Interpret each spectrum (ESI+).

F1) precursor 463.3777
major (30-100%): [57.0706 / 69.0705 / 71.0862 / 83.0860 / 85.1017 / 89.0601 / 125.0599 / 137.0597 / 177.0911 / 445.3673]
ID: Small ions: 125.0599 C7H9O2+, 89.0601 C4H9O2+, 83.0860 C6H11+, 71.0862 C5H11+, 69.0705 C5H9+. Commonly read as 89.0601 (polyethylene glycol unit), though other structures fit. RT = 8.8 min

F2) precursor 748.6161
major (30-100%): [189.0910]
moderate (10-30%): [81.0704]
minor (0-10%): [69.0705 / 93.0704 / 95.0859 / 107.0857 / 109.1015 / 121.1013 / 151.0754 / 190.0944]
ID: Small ions: 95.0859 C7H11+, 81.0704 C6H9+. RT = 8.8 min

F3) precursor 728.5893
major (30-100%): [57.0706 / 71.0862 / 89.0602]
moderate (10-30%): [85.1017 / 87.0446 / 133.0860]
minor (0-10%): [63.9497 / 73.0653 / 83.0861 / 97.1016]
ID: Small ions: 133.0860 C6H13O3+, 89.0602 C4H9O2+, 87.0446 C4H7O2+, 85.1017 C6H13+, 71.0862 C5H11+. Commonly read as 133.0860 (polyethylene glycol unit), 89.0602 (polyethylene glycol unit), though other structures fit. RT = 8.8 min

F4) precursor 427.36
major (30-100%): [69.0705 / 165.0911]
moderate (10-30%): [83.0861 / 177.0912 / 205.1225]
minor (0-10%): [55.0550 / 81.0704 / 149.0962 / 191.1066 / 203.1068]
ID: Small ions: 149.0962 C10H13O+, 83.0861 C6H11+, 81.0704 C6H9+, 69.0705 C5H9+. RT = 8.8 min

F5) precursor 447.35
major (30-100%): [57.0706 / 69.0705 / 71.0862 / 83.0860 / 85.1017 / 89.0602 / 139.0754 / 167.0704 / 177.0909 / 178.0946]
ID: Small ions: 89.0602 C4H9O2+, 85.1017 C6H13+, 83.0860 C6H11+, 71.0862 C5H11+, 69.0705 C5H9+. Commonly read as 89.0602 (polyethylene glycol unit), though other structures fit. RT = 8.8 min

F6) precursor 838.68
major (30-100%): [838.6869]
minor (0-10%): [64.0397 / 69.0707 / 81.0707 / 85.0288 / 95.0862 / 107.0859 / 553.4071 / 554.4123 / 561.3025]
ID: Small ions: 107.0859 C8H11+, 95.0862 C7H11+, 85.0288 C4H5O2+. RT = 8.9 min

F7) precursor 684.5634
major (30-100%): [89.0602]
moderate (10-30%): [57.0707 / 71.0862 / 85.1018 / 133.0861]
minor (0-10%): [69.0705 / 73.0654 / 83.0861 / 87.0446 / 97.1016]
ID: Small ions: 133.0861 C6H13O3+, 89.0602 C4H9O2+, 85.1018 C6H13+, 73.0654 C4H9O+, 71.0862 C5H11+. Commonly read as 133.0861 (polyethylene glycol unit), 89.0602 (polyethylene glycol unit), though other structures fit. RT = 8.7 min

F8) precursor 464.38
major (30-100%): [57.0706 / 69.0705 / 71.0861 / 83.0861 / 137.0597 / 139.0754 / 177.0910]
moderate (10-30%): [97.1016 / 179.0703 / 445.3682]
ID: Small ions: 97.1016 C7H13+, 83.0861 C6H11+, 71.0861 C5H11+, 69.0705 C5H9+. RT = 8.8 min

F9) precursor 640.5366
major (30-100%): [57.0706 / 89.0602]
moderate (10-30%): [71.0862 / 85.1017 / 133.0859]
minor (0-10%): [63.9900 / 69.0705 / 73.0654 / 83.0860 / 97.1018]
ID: Small ions: 133.0859 C6H13O3+, 89.0602 C4H9O2+, 85.1017 C6H13+, 73.0654 C4H9O+, 71.0862 C5H11+. Commonly read as 133.0859 (polyethylene glycol unit), 89.0602 (polyethylene glycol unit), though other structures fit. RT = 8.8 min

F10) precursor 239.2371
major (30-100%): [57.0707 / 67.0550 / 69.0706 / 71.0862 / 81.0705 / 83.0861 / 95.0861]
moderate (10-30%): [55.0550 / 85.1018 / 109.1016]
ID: Small ions: 109.1016 C8H13+, 95.0861 C7H11+, 85.1018 C6H13+, 83.0861 C6H11+, 81.0705 C6H9+. RT = 8.9 min

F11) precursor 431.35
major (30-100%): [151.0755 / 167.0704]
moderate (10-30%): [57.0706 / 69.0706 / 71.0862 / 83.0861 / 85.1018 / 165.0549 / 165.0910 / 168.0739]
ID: Small ions: 85.1018 C6H13+, 83.0861 C6H11+. RT = 8.9 min

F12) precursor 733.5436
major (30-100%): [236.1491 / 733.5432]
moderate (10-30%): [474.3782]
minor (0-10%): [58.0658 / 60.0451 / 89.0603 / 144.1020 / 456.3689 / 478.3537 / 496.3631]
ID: Small ions: 144.1020 C7H14NO2+, 89.0603 C4H9O2+. RT = 8.8 min

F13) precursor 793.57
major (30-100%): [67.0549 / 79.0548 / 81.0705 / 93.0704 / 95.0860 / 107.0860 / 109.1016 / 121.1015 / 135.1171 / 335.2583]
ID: Small ions: 121.1015 C9H13+, 109.1016 C8H13+, 95.0860 C7H11+, 93.0704 C7H9+, 81.0705 C6H9+. RT = 8.7 min

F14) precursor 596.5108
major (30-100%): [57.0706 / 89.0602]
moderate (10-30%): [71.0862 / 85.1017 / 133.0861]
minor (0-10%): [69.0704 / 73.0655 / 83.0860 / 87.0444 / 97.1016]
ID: Small ions: 133.0861 C6H13O3+, 97.1016 C7H13+, 89.0602 C4H9O2+, 85.1017 C6H13+, 71.0862 C5H11+. Commonly read as 133.0861 (polyethylene glycol unit), 89.0602 (polyethylene glycol unit), though other structures fit. RT = 8.7 min

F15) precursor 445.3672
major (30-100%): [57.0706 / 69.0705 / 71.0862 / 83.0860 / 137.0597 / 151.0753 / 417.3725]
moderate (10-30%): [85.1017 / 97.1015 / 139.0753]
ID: Small ions: 97.1015 C7H13+, 85.1017 C6H13+, 83.0860 C6H11+, 71.0862 C5H11+, 69.0705 C5H9+. RT = 8.8 min

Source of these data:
Source: Euphorbiaceae
MS platform: Q-Exactive Plus
Preparation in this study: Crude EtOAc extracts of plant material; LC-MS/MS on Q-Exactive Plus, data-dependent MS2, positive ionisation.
Extract: ethyl acetate
Material: plant crude extract
Method: Q-Exactive Plus, ddMS2, positive mode
Setting: New Caledonia
Dataset: New Caledonian Euphorbiaceae part2
MassIVE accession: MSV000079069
